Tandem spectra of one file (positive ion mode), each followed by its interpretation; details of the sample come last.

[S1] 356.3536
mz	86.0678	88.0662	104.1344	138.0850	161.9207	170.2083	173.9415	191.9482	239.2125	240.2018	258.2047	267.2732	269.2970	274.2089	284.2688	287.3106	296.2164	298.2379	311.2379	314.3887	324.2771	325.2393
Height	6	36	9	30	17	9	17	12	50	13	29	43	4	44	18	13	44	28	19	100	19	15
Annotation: Ion formula probably C22H46NO2+. Much of the strong signal is not assigned to this ion. Retention 33.4 min.

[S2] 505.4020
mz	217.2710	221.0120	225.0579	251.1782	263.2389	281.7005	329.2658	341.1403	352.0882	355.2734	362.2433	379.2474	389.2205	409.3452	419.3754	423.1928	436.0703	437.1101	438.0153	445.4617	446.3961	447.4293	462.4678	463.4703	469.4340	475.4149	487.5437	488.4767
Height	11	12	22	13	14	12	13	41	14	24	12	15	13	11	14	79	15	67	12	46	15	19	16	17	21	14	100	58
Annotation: Ion formula probably C30H53N2O4+. This scan alone may not settle the call. Much of the strong signal is not assigned to this ion. Retention 33.5 min.

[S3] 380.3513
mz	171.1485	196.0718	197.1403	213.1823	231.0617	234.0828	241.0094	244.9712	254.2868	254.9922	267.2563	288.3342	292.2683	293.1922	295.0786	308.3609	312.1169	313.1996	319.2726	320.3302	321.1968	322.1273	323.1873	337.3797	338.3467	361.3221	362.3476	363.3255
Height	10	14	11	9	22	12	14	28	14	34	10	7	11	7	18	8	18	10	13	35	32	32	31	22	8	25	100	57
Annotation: Ion formula C22H47NNaO2+; adduct and structure open. This ion alone may not settle the call. Much of the strong signal is not assigned to this ion. Retention 33.9 min.

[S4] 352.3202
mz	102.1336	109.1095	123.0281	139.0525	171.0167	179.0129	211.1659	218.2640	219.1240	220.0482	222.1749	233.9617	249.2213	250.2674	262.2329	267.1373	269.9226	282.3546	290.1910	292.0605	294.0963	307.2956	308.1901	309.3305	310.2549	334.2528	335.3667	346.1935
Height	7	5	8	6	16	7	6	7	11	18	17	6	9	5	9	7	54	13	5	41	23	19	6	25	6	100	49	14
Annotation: Ion formula probably C20H43NNaO2+. This ion alone may not settle the call. Much of the strong signal is not assigned to this ion. Retention 33.8 min.

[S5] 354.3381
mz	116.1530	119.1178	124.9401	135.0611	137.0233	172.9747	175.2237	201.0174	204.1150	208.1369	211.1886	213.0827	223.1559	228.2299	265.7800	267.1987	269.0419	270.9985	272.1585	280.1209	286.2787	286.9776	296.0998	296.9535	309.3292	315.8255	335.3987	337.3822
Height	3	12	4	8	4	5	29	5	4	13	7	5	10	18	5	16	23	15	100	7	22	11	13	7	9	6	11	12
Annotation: Ion formula probably C22H44NO2+. Much of the strong signal is not assigned to this ion. Retention 33.9 min.

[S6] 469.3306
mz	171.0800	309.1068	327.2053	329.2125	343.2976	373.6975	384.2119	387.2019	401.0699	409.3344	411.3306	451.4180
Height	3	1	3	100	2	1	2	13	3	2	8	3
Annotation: Ion formula probably C28H46NaO4+. Retention 33.4 min.
Fragment ions: m/z 329.2125 C21H29O3+ loss of C7H17NaO

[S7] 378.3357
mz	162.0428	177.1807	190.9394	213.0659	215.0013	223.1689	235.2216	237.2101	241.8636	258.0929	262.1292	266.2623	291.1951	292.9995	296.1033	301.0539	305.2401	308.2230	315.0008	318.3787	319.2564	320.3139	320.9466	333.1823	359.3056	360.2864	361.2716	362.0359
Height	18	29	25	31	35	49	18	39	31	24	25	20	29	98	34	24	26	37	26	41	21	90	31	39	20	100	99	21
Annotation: Ion formula probably C22H45NNaO2+. This ion alone may not settle the call. Much of the strong signal is not assigned to this ion. Retention 33.5 min.

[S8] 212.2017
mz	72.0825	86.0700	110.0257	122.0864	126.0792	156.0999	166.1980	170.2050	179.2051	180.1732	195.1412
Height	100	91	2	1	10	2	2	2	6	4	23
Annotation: Ion formula probably C13H26NO+. This scan alone may not settle the call. Much of the strong signal is not assigned to this ion. Retention 33.8 min.

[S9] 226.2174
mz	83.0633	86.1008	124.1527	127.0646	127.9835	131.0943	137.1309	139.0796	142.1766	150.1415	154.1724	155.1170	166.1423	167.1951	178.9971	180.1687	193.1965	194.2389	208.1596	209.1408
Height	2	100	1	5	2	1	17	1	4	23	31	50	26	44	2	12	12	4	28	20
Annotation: Ion formula probably C14H28NO+. This scan alone may not settle the call. Much of the strong signal is not assigned to this ion. Retention 33.5 min.

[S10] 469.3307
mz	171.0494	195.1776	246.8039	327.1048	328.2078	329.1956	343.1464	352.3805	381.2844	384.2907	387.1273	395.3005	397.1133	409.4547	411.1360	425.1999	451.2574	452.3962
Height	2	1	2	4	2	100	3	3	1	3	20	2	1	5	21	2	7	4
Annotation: Ion formula probably C28H46NaO4+. This scan alone may not settle the call. Much of the strong signal is not assigned to this ion. Retention 34.0 min.

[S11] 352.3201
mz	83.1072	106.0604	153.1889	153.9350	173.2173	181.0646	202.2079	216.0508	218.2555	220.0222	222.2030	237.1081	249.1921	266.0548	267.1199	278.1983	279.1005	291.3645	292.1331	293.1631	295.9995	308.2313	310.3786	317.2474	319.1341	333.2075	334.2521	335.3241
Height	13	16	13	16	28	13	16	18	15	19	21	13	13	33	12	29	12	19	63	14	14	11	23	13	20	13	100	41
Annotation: Ion formula probably C20H43NNaO2+. This ion alone may not settle the call. Much of the strong signal is not assigned to this ion. Retention 33.1 min.

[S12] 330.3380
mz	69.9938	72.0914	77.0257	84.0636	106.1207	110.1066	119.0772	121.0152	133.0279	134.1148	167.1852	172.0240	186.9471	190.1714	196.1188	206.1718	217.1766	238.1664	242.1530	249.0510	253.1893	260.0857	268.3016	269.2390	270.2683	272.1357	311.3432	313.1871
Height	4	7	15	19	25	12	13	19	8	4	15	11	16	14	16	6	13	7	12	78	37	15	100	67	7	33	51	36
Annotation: Ion formula C20H44NO2+; adduct and structure open. Much of the strong signal is not assigned to this ion. Retention 33.5 min.

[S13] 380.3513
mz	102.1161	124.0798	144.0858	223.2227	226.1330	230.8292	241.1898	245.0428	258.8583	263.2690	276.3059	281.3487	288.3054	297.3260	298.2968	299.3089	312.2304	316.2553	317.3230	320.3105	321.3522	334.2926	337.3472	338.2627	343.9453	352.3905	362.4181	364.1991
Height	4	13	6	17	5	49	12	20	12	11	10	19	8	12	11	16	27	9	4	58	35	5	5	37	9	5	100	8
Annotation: Ion formula probably C22H47NNaO2+. This ion alone may not settle the call. Much of the strong signal is not assigned to this ion. Retention 33.4 min.

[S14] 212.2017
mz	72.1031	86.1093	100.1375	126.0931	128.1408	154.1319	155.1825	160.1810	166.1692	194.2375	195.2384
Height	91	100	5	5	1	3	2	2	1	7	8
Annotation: Ion formula probably C13H26NO+. This scan alone may not settle the call. Retention 33.2 min.

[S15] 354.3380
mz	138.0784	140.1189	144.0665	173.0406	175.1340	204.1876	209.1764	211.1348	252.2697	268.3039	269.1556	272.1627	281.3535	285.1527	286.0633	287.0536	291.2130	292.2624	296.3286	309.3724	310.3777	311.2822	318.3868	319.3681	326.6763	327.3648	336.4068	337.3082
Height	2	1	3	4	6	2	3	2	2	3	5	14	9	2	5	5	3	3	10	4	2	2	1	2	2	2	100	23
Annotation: Ion formula probably C22H44NO2+. Much of the strong signal is not assigned to this ion. Retention 33.2 min.

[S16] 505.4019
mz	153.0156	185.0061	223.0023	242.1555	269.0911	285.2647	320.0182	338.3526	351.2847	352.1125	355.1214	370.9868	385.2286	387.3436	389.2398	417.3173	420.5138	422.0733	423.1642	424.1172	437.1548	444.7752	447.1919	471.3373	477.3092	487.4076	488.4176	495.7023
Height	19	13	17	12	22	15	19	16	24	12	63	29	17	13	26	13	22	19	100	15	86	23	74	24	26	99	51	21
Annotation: Ion formula probably C30H53N2O4+. This scan alone may not settle the call. Much of the strong signal is not assigned to this ion. Retention 34.0 min.

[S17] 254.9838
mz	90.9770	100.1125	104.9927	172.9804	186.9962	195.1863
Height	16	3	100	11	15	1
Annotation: Probably not a sample metabolite as such: salt cluster ion, C5H7O6Na4+. Retention 33.6 min.

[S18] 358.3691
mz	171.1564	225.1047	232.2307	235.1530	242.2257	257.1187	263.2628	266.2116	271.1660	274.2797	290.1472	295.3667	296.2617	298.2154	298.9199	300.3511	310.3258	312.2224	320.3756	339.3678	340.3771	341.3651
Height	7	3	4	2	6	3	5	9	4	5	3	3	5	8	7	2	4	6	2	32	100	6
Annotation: Ion formula C22H48NO2+; adduct and structure open. Retention 33.7 min.

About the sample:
Sample origin: Homo sapiens
MS platform: LTQ Orbitrap Velos
Preparation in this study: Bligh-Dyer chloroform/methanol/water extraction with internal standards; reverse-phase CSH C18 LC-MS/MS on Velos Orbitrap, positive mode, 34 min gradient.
Run details: material: cells; strain: HEK293T; time: 48 h
Project: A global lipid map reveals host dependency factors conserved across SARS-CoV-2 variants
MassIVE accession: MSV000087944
